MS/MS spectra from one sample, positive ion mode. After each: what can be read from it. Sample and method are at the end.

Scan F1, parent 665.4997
tall [above 50% of base peak] at m/z 148.0135 [C2H8NNaO3P+] 540.4752 [C34H63NNaO2+ (loss of C2H8NO3P)] 558.4860.
medium [10-50%] at m/z 130.0030 559.4896.
short [below 10%] at m/z 90.9771 226.9511 541.4779.
Result: C36H71N2NaO5P+; most likely C36H71N2O5P as [M+Na]+. No structure assigned. Another ion of the same compound would help confirm this. Confidence 0.70. tR 72.5 min.

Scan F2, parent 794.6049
tall [above 50% of base peak] at m/z 146.9818.
medium [10-50%] at m/z 57.0344 [C3H5O+] 57.0707 [C4H9+] 69.0706 [C5H9+] 71.0862 [C5H11+] 83.0861 [C6H11+] 85.1017 [C6H13+] 86.0970 [C5H12N+] 90.9772 97.1017 [C7H13+] 111.1173 [C8H15+] 158.9636 226.9523 589.5560 [C39H73O3+] 611.5378 735.5301.
short [below 10%] at m/z 80.9485 95.0859 [C7H11+] 109.1015 [C8H13+] 184.0734 [C5H15NO4P+] 216.9233 764.5633 [C44H79NO7P+ (loss of C2H6)].
Result: Best ion formula, uncertain: C46H85NO7P+. This spectrum alone may not be enough to confirm it. Confidence 0.61. tR 72.5 min.

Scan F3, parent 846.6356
tall [above 50% of base peak] at m/z 86.0969 [C5H12N+] 146.9817 [C2H5NaO4P+].
medium [10-50%] at m/z 69.0705 [C5H9+] 71.0862 [C5H11+] 81.0704 [C6H9+] 83.0860 [C6H11+] 90.9770 97.1015 [C7H13+] 111.1172 [C8H15+] 158.9644 216.9225 226.9517 641.5881 663.5681 787.5580.
short [below 10%] at m/z 67.0548 [C5H7+] 80.9484 85.1017 [C6H13+] 95.0859 [C7H11+] 109.1015 [C8H13+] 664.5651.
Result: Probably PC O-40:4, C48H90NO7P, as [M+Na]+. Another ion of the same compound would help confirm this. Confidence 0.80. tR 72.5 min.

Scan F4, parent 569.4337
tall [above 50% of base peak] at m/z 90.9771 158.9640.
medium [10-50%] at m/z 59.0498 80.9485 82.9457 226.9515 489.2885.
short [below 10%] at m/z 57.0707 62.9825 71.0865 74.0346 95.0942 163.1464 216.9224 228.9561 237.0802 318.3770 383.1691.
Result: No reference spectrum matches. No formula scored well. Fragments with one fitting formula: 59.0498 C3H7O+, 57.0707 C4H9+. tR 72.5 min.

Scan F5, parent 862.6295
tall [above 50% of base peak] at m/z 146.9818 [C2H5NaO4P+] 679.5633 [C43H76NaO4+ (loss of C5H14NO4P)].
medium [10-50%] at m/z 86.0970 [C5H12N+] 367.3211 [C23H43O3+] 657.5795 [C41H78NaO4+] 680.5657.
short [below 10%] at m/z 81.0704 [C6H9+] 83.0863 [C6H11+] 90.9772 95.0861 [C7H11+] 97.1016 [C7H13+] 226.9513 493.2701 [C25H43NaO6P+].
Result: Best ion formula, uncertain: C48H90NNaO8P+. Confidence 0.64. tR 72.5 min.

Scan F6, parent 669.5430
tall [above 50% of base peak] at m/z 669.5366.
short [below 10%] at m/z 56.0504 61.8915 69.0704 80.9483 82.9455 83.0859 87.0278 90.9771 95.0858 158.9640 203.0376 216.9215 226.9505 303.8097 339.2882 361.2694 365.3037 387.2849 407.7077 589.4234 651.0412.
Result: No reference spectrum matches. No formula scored well. Fragments with one fitting formula: 95.0858 C7H11+, 83.0859 C6H11+, 69.0704 C5H9+. tR 72.5 min.

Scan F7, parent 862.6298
tall [above 50% of base peak] at m/z 146.9818 [C2H5NaO4P+] 679.5633 [C43H76NaO4+ (loss of C5H14NO4P)].
medium [10-50%] at m/z 86.0970 [C5H12N+] 367.3206 657.5812 [C41H78NaO4+] 680.5666.
short [below 10%] at m/z 81.0705 [C6H9+] 83.0860 [C6H11+] 95.0860 [C7H11+] 493.2693 [C25H43NaO6P+].
Result: Best ion formula, uncertain: C48H90NNaO8P+. Confidence 0.64. tR 72.4 min.

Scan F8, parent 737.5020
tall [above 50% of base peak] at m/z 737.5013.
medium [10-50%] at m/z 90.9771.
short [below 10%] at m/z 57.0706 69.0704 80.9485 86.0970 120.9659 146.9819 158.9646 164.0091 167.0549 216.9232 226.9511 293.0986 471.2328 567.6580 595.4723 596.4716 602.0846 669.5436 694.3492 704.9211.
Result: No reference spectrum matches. No formula scored well. Fragments with one fitting formula: 86.0970 C5H12N+, 69.0704 C5H9+, 57.0706 C4H9+. tR 72.5 min.

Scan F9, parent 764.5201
tall [above 50% of base peak] at m/z 120.9663 164.0084 [C2H8NNaO4P+] 623.5008 [C39H68NaO4+ (loss of C2H8NO4P)].
medium [10-50%] at m/z 80.9484 86.0970 [C5H12N+] 90.9771 146.9819 [C2H5NaO4P+] 158.9639 216.9231 226.9521 341.3061 [C21H41O3+] 483.2037 601.5175 [C37H70NaO4+ (loss of C4H6NO4P)] 624.5046 731.5790.
short [below 10%] at m/z 57.0706 [C4H9+] 71.0861 [C5H11+] 85.1018 [C6H13+] 437.2057 581.4869 732.5887 764.5128.
Result: C41H76NNaO8P+; most likely C41H76NO8P as [M+Na]+. No structure assigned. Likely class: Glycerophospholipids. Confidence 0.88. tR 72.6 min.

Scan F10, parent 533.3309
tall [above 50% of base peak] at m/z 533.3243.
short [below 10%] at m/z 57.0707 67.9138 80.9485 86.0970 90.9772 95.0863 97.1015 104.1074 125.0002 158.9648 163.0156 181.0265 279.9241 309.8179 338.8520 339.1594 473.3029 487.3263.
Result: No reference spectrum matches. No formula scored well. Neutral losses: CH2O2 to 487.3263. Fragments with one fitting formula: 104.1074 C5H14NO+, 97.1015 C7H13+, 95.0863 C7H11+, 86.0970 C5H12N+. Often a marker: 86.0970 (leucine or isoleucine immonium); isomers are possible. tR 72.6 min.

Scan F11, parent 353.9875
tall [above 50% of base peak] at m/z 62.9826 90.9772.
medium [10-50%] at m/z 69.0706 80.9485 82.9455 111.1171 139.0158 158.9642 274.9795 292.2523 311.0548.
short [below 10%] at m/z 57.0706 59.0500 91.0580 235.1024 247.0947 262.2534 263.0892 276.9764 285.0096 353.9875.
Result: Likely inorganic or metal-containing ion. Confidence 0.80. tR 72.4 min.

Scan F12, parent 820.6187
tall [above 50% of base peak] at m/z 86.0971 [C5H12N+] 146.9818 [C2H5NaO4P+].
medium [10-50%] at m/z 57.0707 [C4H9+] 69.0706 [C5H9+] 71.0862 [C5H11+] 80.9485 83.0861 [C6H11+] 85.1017 [C6H13+] 90.9772 97.1018 [C7H13+] 158.9642 216.9231 218.9198 226.9514 615.5712 637.5529 761.5461 [C43H79NaO7P+ (loss of C3H9N)].
short [below 10%] at m/z 57.0342 [C3H5O+] 67.0550 [C5H7+] 81.0703 [C6H9+] 111.1172 [C8H15+] 638.5515.
Result: Tentatively the lipid PC O-38:3 (C46H88NO7P, [M+Na]+). Confidence 0.55. tR 72.6 min.

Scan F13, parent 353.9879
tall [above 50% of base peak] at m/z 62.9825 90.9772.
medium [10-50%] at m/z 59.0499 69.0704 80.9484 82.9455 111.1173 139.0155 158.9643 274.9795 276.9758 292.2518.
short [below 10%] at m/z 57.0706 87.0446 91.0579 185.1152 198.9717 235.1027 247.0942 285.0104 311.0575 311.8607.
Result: Likely inorganic or metal-containing ion. Confidence 0.80. tR 72.6 min.

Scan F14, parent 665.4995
tall [above 50% of base peak] at m/z 148.0134 [C2H8NNaO3P+] 540.4752 [C34H63NNaO2+ (loss of C2H8NO3P)] 558.4859.
medium [10-50%] at m/z 130.0031 541.4790 559.4878.
short [below 10%] at m/z 90.9772 226.9517.
Result: C36H71N2NaO5P+; most likely C36H71N2O5P as [M+Na]+. No structure assigned. Another ion of the same compound would help confirm this. Confidence 0.72. tR 72.6 min.

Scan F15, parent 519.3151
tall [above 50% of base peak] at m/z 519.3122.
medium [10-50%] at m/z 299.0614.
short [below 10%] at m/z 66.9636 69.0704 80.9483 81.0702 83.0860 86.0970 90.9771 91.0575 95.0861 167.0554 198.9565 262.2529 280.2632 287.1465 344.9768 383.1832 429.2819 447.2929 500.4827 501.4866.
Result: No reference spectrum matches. No formula scored well. Fragments with one fitting formula: 95.0861 C7H11+, 86.0970 C5H12N+, 83.0860 C6H11+, 81.0702 C6H9+, 69.0704 C5H9+. Often a marker: 86.0970 (leucine or isoleucine immonium); isomers are possible. tR 72.6 min.

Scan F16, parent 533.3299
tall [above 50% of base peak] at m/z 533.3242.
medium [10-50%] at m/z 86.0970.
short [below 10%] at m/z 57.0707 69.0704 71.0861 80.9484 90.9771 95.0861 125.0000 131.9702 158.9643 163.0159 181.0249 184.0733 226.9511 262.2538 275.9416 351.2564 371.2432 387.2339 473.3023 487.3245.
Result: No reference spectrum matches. No formula scored well. Fragments with one fitting formula: 95.0861 C7H11+, 86.0970 C5H12N+, 71.0861 C5H11+, 69.0704 C5H9+. tR 72.5 min.

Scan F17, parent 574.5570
tall [above 50% of base peak] at m/z 556.5453 [C38H70NO+ (loss of H2O)].
medium [10-50%] at m/z 67.0549 [C5H7+] 69.0707 [C5H9+] 80.9485 81.0705 [C6H9+] 83.0862 [C6H11+] 90.9772 95.0860 [C7H11+] 97.1019 [C7H13+] 158.9641 280.2634 [C18H34NO+] 318.3158 [C22H40N+] 557.5484.
short [below 10%] at m/z 55.0550 [C4H7+] 57.0707 [C4H9+] 109.1017 [C8H13+] 216.9235 574.5543 [precursor].
Result: Best ion formula, uncertain: C38H72NO2+. Confidence 0.81. tR 72.5 min.

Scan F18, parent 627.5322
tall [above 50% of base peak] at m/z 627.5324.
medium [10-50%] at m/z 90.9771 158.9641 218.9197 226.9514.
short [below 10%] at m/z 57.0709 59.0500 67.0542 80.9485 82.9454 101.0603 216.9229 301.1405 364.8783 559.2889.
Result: Likely inorganic or metal-containing ion. Confidence 0.80. tR 72.5 min.

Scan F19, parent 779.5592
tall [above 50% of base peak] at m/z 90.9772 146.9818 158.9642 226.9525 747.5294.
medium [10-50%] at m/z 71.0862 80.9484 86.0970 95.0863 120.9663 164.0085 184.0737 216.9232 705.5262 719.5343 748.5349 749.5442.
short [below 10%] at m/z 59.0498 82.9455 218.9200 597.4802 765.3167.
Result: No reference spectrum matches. No formula scored well. Fragments with one fitting formula: 95.0863 C7H11+, 86.0970 C5H12N+, 71.0862 C5H11+, 59.0498 C3H7O+. tR 72.5 min.

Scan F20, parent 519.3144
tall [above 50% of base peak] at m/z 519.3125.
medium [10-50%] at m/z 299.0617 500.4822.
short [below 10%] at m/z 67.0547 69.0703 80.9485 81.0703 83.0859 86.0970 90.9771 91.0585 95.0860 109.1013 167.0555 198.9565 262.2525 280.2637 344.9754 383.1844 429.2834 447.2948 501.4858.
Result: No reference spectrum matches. No formula scored well. Fragments with one fitting formula: 109.1013 C8H13+, 95.0860 C7H11+, 86.0970 C5H12N+, 83.0859 C6H11+, 81.0703 C6H9+, 69.0703 C5H9+, 67.0547 C5H7+. Often a marker: 86.0970 (leucine or isoleucine immonium); isomers are possible. tR 72.5 min.

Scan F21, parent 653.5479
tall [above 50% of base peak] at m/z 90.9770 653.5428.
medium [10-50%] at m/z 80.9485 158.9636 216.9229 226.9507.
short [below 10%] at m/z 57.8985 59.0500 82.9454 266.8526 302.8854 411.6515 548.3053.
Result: Likely inorganic or metal-containing ion. Confidence 0.80. tR 72.5 min.

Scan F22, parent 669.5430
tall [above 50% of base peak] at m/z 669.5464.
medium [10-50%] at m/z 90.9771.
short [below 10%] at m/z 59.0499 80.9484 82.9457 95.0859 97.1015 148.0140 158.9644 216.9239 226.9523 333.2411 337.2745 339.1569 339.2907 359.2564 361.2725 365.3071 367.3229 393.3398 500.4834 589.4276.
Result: Best ion formula, uncertain: C41H74NaO5+. tR 72.4 min.

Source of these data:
Sample origin: Bathymodiolus puteoserpentis
Instrument: Q Exactive
Preparation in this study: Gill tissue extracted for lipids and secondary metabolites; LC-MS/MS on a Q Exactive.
Material: gill tissue
Study: Bathymodiolus comp
Tags: metabolomics
